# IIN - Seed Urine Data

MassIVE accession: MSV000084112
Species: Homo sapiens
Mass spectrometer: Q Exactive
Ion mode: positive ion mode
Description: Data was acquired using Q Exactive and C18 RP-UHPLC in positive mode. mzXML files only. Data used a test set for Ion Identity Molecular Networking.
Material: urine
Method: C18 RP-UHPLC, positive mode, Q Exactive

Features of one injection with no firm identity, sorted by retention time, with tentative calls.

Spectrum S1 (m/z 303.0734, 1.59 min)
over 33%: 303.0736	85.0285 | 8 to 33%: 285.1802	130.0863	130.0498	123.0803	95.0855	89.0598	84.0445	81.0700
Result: By mass alone: 130.0863 C6H12NO2+, 130.0498 C5H8NO3+, 123.0803 C8H11O+, 95.0855 C7H11+, 89.0598 C4H9O2+, 85.0285 C4H5O2+, 84.0445 C4H6NO+, 81.0700 C6H9+.

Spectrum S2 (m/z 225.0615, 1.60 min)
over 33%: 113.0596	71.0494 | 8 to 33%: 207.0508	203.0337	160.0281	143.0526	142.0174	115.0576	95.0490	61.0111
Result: C8H17O3S2+; most likely C8H16O3S2 as [M+H]+. No structure assigned.
Peaks:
  m/z 207.0508 C8H15O2S2+
  m/z 143.0526 C7H11OS+
  m/z 115.0576 C6H11S+
  m/z 113.0596 C6H9O2+
  m/z 95.0490 C6H7O+
  m/z 71.0494 C4H7O+
  m/z 61.0111 C2H5S+

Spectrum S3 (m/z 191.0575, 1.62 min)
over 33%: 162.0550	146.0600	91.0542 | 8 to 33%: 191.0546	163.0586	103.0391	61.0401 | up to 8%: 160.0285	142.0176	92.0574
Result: Unassigned.

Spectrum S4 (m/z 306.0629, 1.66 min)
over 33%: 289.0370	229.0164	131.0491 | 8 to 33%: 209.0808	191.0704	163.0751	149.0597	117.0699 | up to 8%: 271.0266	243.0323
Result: Best ion formula, uncertain: C11H16NO7S+.
Peaks:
  m/z 289.0370 C11H13O7S+
  m/z 271.0266 C11H11O6S+
  m/z 243.0323 C10H11O5S+
  m/z 229.0164 C9H9O5S+
  m/z 209.0808 C11H13O4+
  m/z 163.0751 C10H11O2+
  m/z 149.0597 C9H9O2+
  m/z 131.0491 C9H7O+
  m/z 117.0699 C9H9+
Ranked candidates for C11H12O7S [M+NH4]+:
  O=C1CCC(Cc2ccc(O)c(OS(=O)(=O)O)c2)O1: 16%
  O=C1CCC(Cc2ccc(OS(=O)(=O)O)c(O)c2)O1: 4%
  none of these: 80%

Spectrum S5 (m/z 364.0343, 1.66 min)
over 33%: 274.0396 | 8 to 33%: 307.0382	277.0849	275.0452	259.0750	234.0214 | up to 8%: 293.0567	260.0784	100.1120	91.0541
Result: By mass alone: 100.1120 C6H14N+, 91.0541 C7H7+.

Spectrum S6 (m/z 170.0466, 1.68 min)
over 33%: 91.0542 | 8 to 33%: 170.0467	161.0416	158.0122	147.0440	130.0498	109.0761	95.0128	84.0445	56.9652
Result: By mass alone: 130.0498 C5H8NO3+, 109.0761 C6H9N2+, 95.0128 C5H3O2+, 91.0542 C7H7+, 84.0445 C4H6NO+.

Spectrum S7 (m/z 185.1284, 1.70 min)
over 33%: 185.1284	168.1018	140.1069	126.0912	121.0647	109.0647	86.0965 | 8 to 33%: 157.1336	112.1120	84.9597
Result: C9H17N2O2+; most likely C9H16N2O2 as [M+H]+. No structure assigned.
Peaks:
  m/z 185.1284 C9H17N2O2+ (precursor)
  m/z 168.1018 C9H14NO2+
  m/z 157.1336 C8H17N2O+
  m/z 140.1069 C8H14NO+
  m/z 126.0912 C7H12NO+
  m/z 121.0647 C8H9O+
  m/z 112.1120 C7H14N+
  m/z 109.0647 C7H9O+
  m/z 86.0965 C5H12N+

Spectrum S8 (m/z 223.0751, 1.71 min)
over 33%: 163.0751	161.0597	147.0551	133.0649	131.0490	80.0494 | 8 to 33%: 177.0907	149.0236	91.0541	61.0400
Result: Best ion formula, uncertain: C7H15N2O4S+. This scan alone may not settle the call.

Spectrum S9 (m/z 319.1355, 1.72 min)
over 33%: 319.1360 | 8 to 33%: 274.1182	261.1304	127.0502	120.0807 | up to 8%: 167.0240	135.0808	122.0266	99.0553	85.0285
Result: By mass alone: 135.0808 C9H11O+, 99.0553 C4H7N2O+, 85.0285 C4H5O2+.

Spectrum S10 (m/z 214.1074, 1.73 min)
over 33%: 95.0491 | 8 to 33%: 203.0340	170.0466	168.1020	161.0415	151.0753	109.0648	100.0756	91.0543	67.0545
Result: [M+H]+ of C10H15NO4, probably 2-[[(2E,4E)-hexa-2,4-dienoyl]amino]-3-hydroxybutanoic acid, CC=CC=CC(=O)NC(C(=O)O)C(C)O.
Peaks:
  m/z 168.1020 C9H14NO2+
  m/z 151.0753 C9H11O2+
  m/z 109.0648 C7H9O+
  m/z 100.0756 C5H10NO+
  m/z 95.0491 C6H7O+ (*C(=O)C=CC=CC)
  m/z 91.0543 C7H7+
  m/z 67.0545 C5H7+ (*C=CC=CC)
Ranked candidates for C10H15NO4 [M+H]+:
  2-[[(2E,4E)-hexa-2,4-dienoyl]amino]-3-hydroxybutanoic acid, CC=CC=CC(=O)NC(C(=O)O)C(C)O: 72%
  2-(hexa-2,4-dienoylamino)-4-hydroxybutanoic acid, CC=CC=CC(=O)NC(CCO)C(=O)O: 6%
  none of these: 22%

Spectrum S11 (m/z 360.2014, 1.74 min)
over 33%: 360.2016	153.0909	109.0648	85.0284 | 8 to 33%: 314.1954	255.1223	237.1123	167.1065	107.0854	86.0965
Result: Tentatively the lipid CAR 10:2;O3 (C17H29NO7, [M+H]+).
Peaks:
  m/z 360.2016 C17H30NO7+ (precursor)
  m/z 314.1954 C16H28NO5+
  m/z 255.1223 C13H19O5+
  m/z 167.1065 C10H15O2+
  m/z 153.0909 C9H13O2+
  m/z 109.0648 C7H9O+
  m/z 107.0854 C8H11+
  m/z 86.0965 C5H12N+
  m/z 85.0284 C4H5O2+

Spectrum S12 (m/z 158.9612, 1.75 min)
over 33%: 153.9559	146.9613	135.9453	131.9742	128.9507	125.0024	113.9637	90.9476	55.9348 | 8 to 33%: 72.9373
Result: Probably not a sample metabolite as such: iron adduct ion, FeC3H5NO3+.

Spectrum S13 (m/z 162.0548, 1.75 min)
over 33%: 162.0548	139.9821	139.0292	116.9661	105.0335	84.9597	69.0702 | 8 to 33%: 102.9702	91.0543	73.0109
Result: Best ion formula, uncertain: C9H8NO2+. Some main peaks are unassigned, so the spectrum may be mixed.

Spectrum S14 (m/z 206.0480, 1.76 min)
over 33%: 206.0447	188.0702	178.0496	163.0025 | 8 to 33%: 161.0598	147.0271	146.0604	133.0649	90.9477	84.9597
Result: No confident match or formula.

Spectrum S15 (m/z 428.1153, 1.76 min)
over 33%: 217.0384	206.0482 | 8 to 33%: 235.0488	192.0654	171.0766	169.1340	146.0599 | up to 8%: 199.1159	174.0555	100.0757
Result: By mass alone: 171.0766 C7H11N2O3+, 169.1340 C9H17N2O+, 100.0757 C5H10NO+.

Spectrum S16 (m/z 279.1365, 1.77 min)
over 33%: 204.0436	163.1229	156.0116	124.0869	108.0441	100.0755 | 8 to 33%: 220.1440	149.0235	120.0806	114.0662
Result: By mass alone: 163.1229 C10H15N2+, 124.0869 C6H10N3+, 120.0806 C8H10N+, 100.0755 C5H10NO+.

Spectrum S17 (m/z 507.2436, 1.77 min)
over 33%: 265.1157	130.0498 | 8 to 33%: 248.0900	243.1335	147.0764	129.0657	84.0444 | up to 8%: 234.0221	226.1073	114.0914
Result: Best ion formula, uncertain: C22H36N4NaO8+. This scan alone may not settle the call.
Peaks:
  m/z 265.1157 C11H18N2NaO4+
  m/z 248.0900 C11H15NNaO4+
  m/z 243.1335 C11H19N2O4+
  m/z 234.0221 C5H9NNaO8+
  m/z 226.1073 C11H16NO4+
  m/z 147.0764 C5H11N2O3+
  m/z 130.0498 C5H8NO3+
  m/z 129.0657 C5H9N2O2+
  m/z 114.0914 C6H12NO+
  m/z 84.0444 C4H6NO+

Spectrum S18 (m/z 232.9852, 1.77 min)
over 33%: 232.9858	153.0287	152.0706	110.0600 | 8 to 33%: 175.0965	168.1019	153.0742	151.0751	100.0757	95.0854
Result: Neutral losses: SO3 to 153.0287.

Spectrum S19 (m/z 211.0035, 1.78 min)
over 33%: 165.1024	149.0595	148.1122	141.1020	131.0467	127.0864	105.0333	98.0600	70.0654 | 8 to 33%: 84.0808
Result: Neutral losses: SO3 to 131.0467.

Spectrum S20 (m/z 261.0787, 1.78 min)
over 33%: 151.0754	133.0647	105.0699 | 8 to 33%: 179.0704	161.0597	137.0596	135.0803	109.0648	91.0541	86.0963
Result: By mass alone: 135.0803 C9H11O+, 109.0648 C7H9O+, 105.0699 C8H9+, 91.0541 C7H7+.

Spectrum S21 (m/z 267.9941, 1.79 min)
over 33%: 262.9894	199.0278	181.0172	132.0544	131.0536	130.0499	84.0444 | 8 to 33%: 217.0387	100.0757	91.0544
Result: Not annotated.

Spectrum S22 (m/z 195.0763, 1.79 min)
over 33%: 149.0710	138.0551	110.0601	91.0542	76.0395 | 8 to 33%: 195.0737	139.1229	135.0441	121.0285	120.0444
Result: [M+H]+ of C9H10N2O3; a weak lead is 2-pyridylacetylglycine, O=C(O)CNC(=O)Cc1ccccn1 or something close to it.
Peaks:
  m/z 149.0710 C8H9N2O+
  m/z 138.0551 C7H8NO2+
  m/z 135.0441 C8H7O2+
  m/z 121.0285 C7H5O2+
  m/z 120.0444 C7H6NO+
  m/z 110.0601 C6H8NO+
  m/z 91.0542 C7H7+
  m/z 76.0395 C2H6NO2+
Ranked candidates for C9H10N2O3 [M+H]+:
  2-pyridylacetylglycine, O=C(O)CNC(=O)Cc1ccccn1: 41%
  none of these: 59%

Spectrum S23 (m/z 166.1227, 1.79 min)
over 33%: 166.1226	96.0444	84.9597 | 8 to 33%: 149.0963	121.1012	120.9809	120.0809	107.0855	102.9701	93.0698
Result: Best ion formula, uncertain: C10H16NO+.

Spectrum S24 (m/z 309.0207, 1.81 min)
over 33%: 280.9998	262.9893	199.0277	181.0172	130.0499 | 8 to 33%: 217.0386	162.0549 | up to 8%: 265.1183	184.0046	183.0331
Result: Probably not a sample metabolite as such: calcium adduct ion, CaC11H13N2O4S+.

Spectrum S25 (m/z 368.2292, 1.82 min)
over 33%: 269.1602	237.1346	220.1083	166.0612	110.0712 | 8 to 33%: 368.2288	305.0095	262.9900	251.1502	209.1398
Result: [M+H]+ of C17H29N5O4; a weak lead is CC(C)CC(NC(=O)C(Cc1cnc[nH]1)NC(=O)C(N)C(C)C)C(=O)O or something close to it. Likely class: Polypeptides.
Peaks:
  m/z 368.2288 C17H30N5O4+ (precursor)
  m/z 269.1602 C12H21N4O3+
  m/z 251.1502 C12H19N4O2+
  m/z 237.1346 C11H17N4O2+
  m/z 220.1083 C11H14N3O2+
  m/z 209.1398 C10H17N4O+
  m/z 166.0612 C7H8N3O2+
  m/z 110.0712 C5H8N3+
Ranked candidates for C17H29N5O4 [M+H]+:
  CCC(C)C(NC(=O)C(Cc1cnc[nH]1)NC(=O)C(N)C(C)C)C(=O)O: 12%
  CC(C)CC(NC(=O)C(Cc1cnc[nH]1)NC(=O)C(N)C(C)C)C(=O)O: 12%
  none of these: 76%

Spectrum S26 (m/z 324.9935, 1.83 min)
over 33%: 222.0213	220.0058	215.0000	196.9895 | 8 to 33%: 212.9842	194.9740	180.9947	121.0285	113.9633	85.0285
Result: Probably not a sample metabolite as such: iron adduct ion, FeC11H13N2O4S+.

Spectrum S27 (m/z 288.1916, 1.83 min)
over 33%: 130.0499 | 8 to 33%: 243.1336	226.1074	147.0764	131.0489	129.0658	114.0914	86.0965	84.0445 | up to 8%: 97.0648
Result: Probably FA 8:1 amide of glutamine, C13H22N2O4, as [M+NH4]+.
Peaks:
  m/z 243.1336 C11H19N2O4+
  m/z 147.0764 C5H11N2O3+
  m/z 131.0489 C9H7O+
  m/z 130.0499 C5H8NO3+
  m/z 129.0658 C5H9N2O2+
  m/z 114.0914 C6H12NO+
  m/z 97.0648 C6H9O+
  m/z 86.0965 C5H12N+
  m/z 84.0445 C4H6NO+

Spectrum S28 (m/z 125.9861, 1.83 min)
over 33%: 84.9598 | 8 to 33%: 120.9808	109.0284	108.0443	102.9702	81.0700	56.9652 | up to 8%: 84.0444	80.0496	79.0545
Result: Probably not a sample metabolite as such: calcium adduct ion, CaC3H4NO2+.

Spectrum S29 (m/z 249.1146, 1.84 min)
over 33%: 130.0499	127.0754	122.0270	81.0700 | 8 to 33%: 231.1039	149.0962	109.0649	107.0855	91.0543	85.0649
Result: Neutral losses: H2O to 231.1039. By mass alone: 127.0754 C7H11O2+, 107.0855 C8H11+, 91.0543 C7H7+, 85.0649 C5H9O+, 81.0700 C6H9+.

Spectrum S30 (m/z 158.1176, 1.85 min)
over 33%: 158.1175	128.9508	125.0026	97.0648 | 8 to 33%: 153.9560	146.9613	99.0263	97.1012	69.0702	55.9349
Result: C8H16NO2+; most likely C8H15NO2 as [M+H]+. No structure assigned.
